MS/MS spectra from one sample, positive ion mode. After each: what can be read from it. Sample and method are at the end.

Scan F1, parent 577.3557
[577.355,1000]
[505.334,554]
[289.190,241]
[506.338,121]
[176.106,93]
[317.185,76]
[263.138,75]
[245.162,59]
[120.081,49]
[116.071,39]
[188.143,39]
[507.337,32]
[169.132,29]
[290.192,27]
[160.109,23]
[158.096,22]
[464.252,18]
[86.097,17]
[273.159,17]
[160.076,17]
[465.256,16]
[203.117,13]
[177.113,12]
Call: By mass alone: 120.081 C8H10N+, 116.071 C5H10NO2+. It comes off at 5.3 min.

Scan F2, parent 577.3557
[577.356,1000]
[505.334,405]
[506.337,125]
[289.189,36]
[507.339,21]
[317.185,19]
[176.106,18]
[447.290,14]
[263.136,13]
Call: Best ion formula, uncertain: C40H46N2Na+. Another ion of the same compound would help confirm this. It comes off at 5.3 min.

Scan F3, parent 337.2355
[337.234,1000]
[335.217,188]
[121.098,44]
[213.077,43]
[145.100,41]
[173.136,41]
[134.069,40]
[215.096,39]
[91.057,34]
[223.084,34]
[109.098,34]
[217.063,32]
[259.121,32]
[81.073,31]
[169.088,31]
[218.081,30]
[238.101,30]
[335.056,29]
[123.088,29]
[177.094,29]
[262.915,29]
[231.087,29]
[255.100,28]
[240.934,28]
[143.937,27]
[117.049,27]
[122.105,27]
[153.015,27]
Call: Best ion formula, uncertain: C20H33O4+. This scan alone may not settle the call. It comes off at 5.7 min.

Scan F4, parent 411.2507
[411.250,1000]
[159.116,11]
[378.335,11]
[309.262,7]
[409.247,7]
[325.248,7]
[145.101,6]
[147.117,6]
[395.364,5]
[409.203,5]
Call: Composition C24H36NaO4+; not identified further. This scan alone may not settle the call. It comes off at 5.8 min.

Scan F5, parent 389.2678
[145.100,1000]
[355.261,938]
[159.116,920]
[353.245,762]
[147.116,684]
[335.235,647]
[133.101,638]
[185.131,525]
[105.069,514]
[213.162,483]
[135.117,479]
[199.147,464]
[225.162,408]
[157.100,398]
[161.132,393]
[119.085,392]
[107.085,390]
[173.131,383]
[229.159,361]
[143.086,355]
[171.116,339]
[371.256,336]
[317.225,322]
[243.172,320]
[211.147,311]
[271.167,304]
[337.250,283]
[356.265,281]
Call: [M+H-H2O]+ of C24H38O5; a weak lead is CC(CCC(=O)O)C1CCC2C3C(=O)C(O)C4CC(O)CCC4(C)C3CCC12C or something close to it. Class: Steroids and steroid derivatives. Estimated probability 0.53. It comes off at 5.0 min.
Ranked candidates: 3,12-Diketocholanic acid, CC(CCC(=O)O)C1CCC2C3CCC4CC(=O)CCC4(C)C3CC(=O)C12C as [M+H]+ (0.27) | CC(CCC(=O)O)C1CCC2C3C(=O)C(O)C4CC(O)CCC4(C)C3CCC12C as [M+H-H2O]+ (0.06) | 7-Ketodeoxycholic acid, CC(CCC(=O)O)C1CCC2C3C(=O)CC4CC(O)CCC4(C)C3CC(O)C12C as [M+H-H2O]+ (0.04) | 3,7-Diketocholanic acid, CC(CCC(=O)O)C1CCC2C3C(=O)CC4CC(=O)CCC4(C)C3CCC12C as [M+H]+ (0.03) | CC(CCC(=O)O)C1CCC2C3C(=O)CC4CC(O)CCC4(C)C3C(O)CC12C as [M+H-H2O]+ (0.03) | not listed (0.57)
Assigned peaks: 105.069 C8H9+ | 107.085 C8H11+ | 119.085 C9H11+ | 133.101 C10H13+ | 135.117 C10H15+ | 143.086 C11H11+ | 145.100 C11H13+ | 147.116 C11H15+ | 157.100 C12H13+ | 159.116 C12H15+ | 161.132 C12H17+ | 171.116 C13H15+ | 173.131 C13H17+ | 185.131 C14H17+ | 199.147 C15H19+ | 211.147 C16H19+ | 213.162 C16H21+ | 225.162 C17H21+ | 229.159 C16H21O+ | 271.167 C18H23O2+ | 317.225 C24H29+ loss of H8O4 | 335.235 C24H31O+ loss of 3 H2O | 353.245 C24H33O2+ loss of 2 H2O | 371.256 C24H35O3+ loss of H2O

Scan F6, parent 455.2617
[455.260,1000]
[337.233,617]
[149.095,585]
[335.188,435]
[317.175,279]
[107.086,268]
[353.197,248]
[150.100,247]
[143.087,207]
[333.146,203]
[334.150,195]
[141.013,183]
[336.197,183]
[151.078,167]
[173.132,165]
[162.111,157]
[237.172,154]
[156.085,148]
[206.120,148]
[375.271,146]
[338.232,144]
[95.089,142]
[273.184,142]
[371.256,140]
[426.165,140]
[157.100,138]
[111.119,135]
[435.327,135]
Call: By mass alone: 173.132 C13H17+, 107.086 C8H11+. It comes off at 5.2 min.

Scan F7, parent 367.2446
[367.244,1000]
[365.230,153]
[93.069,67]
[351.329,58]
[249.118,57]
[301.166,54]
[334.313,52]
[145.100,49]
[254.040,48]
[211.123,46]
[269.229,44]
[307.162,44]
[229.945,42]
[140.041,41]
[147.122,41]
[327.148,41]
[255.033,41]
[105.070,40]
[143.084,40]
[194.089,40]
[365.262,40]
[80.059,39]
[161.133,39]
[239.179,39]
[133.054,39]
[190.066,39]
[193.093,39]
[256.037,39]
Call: By mass alone: 161.133 C12H17+, 105.070 C8H9+. It comes off at 5.4 min.

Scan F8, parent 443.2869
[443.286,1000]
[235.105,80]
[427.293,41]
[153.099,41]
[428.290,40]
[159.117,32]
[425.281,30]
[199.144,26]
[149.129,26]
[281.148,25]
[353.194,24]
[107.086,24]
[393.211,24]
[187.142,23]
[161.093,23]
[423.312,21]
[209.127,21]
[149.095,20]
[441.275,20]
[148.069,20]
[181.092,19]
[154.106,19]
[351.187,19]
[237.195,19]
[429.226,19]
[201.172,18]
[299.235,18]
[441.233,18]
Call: Best ion formula, uncertain: C24H40N2NaO4+. This scan alone may not settle the call. Estimated probability 0.75. It comes off at 5.7 min.
Assigned peaks: 107.086 C8H11+ | 153.099 C6H14N2NaO+ | 159.117 C12H15+ | 187.142 C9H19N2O2+ | 235.105 C10H16N2NaO3+ | 237.195 C14H25N2O+ | 443.286 C24H40N2NaO4+ precursor

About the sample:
Organism: Mus musculus
Acquired on: maXis
Treatment stage: Post-treatment
Treatment: 3SL in drinking water
Material: feces
Method: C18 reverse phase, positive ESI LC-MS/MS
Time: day after treatment: d18
